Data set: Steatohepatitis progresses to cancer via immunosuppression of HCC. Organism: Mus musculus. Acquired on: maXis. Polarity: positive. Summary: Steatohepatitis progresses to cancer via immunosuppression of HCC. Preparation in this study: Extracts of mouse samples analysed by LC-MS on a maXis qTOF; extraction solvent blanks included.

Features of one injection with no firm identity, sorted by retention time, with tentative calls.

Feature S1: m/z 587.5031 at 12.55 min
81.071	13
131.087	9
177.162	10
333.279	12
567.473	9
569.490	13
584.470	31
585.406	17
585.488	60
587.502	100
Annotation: Tentative composition C38H67O4+.

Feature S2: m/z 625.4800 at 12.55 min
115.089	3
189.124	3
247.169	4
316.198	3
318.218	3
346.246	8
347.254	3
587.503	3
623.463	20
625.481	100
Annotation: Tentative composition C40H65O5+. This scan alone may not settle the call.

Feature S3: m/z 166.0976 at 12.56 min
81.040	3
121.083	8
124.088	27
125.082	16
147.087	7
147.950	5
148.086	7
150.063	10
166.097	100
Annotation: Tentative composition C8H12N3O+.

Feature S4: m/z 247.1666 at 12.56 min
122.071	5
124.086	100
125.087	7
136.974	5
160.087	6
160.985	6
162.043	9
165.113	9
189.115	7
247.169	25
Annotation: Tentative composition C12H19N6+. This scan alone may not settle the call.

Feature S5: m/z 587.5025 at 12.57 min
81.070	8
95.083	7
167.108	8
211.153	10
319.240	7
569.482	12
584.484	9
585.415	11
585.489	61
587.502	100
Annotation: Tentative composition C38H67O4+.

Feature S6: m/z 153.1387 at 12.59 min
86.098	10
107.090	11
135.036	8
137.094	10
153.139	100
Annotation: Tentative composition C9H17N2+.

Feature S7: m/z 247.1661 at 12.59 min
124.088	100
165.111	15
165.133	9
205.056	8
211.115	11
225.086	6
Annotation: Tentative composition C12H19N6+. This scan alone may not settle the call.

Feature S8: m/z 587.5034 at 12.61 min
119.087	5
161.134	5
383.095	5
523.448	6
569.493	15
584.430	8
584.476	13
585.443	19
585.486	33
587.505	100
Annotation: Tentative composition C38H67O4+.

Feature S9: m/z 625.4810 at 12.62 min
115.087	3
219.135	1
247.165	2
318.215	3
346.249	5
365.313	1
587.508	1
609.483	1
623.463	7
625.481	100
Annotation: Tentative composition C40H65O5+. This scan alone may not settle the call.

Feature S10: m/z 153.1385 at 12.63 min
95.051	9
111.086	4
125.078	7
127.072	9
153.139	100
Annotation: Tentative composition C9H17N2+.

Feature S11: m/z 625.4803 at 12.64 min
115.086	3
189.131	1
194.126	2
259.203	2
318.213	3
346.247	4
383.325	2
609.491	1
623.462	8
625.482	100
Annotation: Tentative composition C40H65O5+. This scan alone may not settle the call.

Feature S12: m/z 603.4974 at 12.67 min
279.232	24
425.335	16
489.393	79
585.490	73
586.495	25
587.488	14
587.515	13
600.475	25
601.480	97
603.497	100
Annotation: The ion is C38H67O5+.

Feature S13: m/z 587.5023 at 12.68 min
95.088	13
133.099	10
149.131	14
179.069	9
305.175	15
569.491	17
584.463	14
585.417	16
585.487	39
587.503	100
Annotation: Tentative composition C38H67O4+.

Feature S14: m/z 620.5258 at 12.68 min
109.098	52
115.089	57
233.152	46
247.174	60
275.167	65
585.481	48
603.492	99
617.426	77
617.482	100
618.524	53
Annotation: Tentative composition C38H70NO5+. Much of the strong signal is not assigned to this ion.

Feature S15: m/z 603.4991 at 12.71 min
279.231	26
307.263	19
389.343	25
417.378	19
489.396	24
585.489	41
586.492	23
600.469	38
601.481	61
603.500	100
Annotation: The ion is C38H67O5+.

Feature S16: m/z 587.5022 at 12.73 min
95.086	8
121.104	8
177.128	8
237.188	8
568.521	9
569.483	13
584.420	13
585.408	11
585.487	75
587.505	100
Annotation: Tentative composition C38H67O4+. This scan alone may not settle the call.

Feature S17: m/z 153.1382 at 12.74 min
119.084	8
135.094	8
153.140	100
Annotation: Tentative composition C9H17N2+. This scan alone may not settle the call.

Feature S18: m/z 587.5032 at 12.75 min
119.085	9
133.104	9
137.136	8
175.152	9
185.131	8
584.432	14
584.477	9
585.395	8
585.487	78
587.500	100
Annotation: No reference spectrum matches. Formula: undetermined. Low-mass fragments fit 119.085 C9H11+.

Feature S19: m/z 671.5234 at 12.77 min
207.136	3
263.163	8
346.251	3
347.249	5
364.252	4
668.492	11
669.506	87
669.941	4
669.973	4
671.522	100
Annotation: Tentative composition C42H71O6+. This scan alone may not settle the call.

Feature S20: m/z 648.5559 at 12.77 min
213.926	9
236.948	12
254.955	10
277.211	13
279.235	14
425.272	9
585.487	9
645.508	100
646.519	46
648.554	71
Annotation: Tentative composition C40H74NO5+. Much of the strong signal is not assigned to this ion.

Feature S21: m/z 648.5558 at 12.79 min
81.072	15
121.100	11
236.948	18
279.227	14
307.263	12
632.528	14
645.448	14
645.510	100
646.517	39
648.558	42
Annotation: Tentative composition C40H74NO5+. Much of the strong signal is not assigned to this ion.

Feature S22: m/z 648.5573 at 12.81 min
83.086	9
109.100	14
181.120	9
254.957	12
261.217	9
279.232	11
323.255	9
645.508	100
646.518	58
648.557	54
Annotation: Tentative composition C40H74NO5+. Much of the strong signal is not assigned to this ion.

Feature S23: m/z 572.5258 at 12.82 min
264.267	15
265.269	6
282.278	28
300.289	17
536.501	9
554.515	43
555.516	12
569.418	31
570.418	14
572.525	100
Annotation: Tentatively the lipid Cer 34:0;O4 (C34H69NO5, [M+H]+). This scan alone may not settle the call.
Peak formulas, by exact mass: m/z 282.278 C18H36NO+ | m/z 300.289 C18H38NO2+ | m/z 536.501 C34H66NO3+ loss of 2 H2O | m/z 554.515 C34H68NO4+ loss of H2O | m/z 572.525 C34H70NO5+ precursor

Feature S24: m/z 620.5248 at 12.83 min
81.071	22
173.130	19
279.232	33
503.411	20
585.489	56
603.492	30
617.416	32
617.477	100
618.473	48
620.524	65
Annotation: Tentative composition C38H70NO5+.

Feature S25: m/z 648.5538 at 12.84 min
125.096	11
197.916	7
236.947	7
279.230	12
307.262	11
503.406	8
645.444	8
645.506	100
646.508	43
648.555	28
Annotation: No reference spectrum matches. Formula: undetermined.

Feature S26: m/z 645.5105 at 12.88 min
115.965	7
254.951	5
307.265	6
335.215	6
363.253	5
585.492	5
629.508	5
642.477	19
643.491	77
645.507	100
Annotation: Tentative composition C40H69O6+.

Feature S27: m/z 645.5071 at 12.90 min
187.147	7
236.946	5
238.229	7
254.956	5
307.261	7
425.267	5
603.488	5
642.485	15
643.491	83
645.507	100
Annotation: Tentative composition C40H69O6+. This scan alone may not settle the call.

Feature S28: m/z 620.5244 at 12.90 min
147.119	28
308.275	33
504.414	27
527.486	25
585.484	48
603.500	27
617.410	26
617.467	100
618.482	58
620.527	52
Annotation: Tentative composition C38H70NO5+.

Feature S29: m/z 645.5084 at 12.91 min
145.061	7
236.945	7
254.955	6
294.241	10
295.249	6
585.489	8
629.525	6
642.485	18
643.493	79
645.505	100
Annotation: Tentative composition C40H69O6+.

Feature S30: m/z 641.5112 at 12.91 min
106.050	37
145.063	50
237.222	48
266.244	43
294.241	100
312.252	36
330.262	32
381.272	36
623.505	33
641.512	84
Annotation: [M+H]+ of C36H68N2O7; probably NAGlySer 15:0/16:0, CCCCCCCCCCCCCCC(=O)OC(CCCCCCCC)CCCCCCC(=O)NCC(=O)NC(CO)C(=O)O or a near isomer.

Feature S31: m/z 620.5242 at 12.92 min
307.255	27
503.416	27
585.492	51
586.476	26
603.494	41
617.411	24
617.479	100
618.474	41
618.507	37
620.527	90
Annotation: Tentative composition C38H70NO5+. Another ion of the same compound would help confirm this.

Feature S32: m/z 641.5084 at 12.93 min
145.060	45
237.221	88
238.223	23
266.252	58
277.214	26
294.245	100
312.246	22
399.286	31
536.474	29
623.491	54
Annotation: Ion C36H69N2O7+, likely [M+H]+ of C36H68N2O7; structure open.

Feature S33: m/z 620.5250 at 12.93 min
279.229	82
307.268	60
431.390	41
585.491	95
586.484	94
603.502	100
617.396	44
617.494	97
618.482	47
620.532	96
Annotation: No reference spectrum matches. Formula: undetermined.

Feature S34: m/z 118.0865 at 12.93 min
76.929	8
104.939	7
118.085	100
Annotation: Tentative composition C5H12NO2+.
